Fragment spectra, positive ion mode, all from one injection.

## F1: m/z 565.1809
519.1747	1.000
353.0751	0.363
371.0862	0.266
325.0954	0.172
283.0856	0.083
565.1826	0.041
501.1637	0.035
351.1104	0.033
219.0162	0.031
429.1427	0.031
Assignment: Losses from the precursor: CH2O2 to 519.1747. Tentative formulas, best first: C29H29N2O10+, score 0.45. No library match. It comes off at 3.8 min.

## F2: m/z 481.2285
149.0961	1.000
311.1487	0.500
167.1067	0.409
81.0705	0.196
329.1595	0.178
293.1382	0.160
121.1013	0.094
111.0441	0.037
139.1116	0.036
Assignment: Fragments with one fitting formula: 121.1013 C9H13+, 81.0705 C6H9+. No confident formula. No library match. It comes off at 3.8 min.

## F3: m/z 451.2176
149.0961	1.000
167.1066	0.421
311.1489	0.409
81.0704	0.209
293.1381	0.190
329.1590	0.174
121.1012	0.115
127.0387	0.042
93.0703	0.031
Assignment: Fragments with one fitting formula: 149.0961 C10H13O+, 121.1012 C9H13+, 81.0704 C6H9+. No confident formula. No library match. It comes off at 3.8 min.

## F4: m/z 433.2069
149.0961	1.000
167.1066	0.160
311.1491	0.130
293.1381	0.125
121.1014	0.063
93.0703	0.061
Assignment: Tentative composition C20H33O10+. It comes off at 3.8 min.

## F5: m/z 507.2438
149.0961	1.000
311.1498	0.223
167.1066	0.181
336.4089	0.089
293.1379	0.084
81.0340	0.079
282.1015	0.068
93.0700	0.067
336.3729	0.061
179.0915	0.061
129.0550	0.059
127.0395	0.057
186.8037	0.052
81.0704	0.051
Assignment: Fragments with one fitting formula: 149.0961 C10H13O+, 129.0550 C6H9O3+, 127.0395 C6H7O3+, 93.0700 C7H9+, 81.0704 C6H9+, 81.0340 C5H5O+. No confident formula. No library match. It comes off at 3.8 min.

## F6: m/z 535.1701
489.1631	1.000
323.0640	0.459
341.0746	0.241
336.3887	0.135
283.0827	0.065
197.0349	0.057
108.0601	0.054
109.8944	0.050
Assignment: Losses from the precursor: CH2O2 to 489.1631. Tentative formulas, best first: C32H27N2O4S+, score 0.10. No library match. It comes off at 3.9 min.

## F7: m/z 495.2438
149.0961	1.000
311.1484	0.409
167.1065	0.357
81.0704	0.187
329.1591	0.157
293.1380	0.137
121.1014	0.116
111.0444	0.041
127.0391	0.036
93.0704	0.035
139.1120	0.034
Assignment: Ion C22H39O12+, likely [M+H]+ of C22H38O12; structure open. Class: Saccharolipids. It comes off at 3.9 min.

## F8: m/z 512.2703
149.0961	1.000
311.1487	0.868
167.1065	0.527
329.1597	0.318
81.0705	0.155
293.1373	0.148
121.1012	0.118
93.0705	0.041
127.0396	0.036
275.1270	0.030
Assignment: Ion C22H42NO12+, likely [M+NH4]+ of C22H38O12; structure open. Class: Prenol lipids. This scan alone may not settle the call. It comes off at 3.9 min.

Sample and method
Source: Salvia apiana
MS platform: Orbitrap Fusion
Material: leaf
Setting: botanical garden, adult live plants
Dataset: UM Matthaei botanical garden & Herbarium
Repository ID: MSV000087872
